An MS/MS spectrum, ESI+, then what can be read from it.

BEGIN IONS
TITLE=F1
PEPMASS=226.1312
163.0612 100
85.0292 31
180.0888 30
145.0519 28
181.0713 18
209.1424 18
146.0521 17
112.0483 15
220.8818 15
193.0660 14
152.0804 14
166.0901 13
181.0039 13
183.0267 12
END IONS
Ion formula C8H20NO6+; adduct and structure open. A better scan would help confirm this. It comes off at 37 s.

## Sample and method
Source: Mus musculus
Instrument: maXis
Genotype: Cd8a knockout
Health: NASH, HCC, CD8KO
Method: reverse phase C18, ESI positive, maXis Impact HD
Strain: C57Bl/6
Material: feces
Treatment: high-fat diet
Extract: ethanol-water (9:1)
Time: 11 months
Antibiotics: none
Data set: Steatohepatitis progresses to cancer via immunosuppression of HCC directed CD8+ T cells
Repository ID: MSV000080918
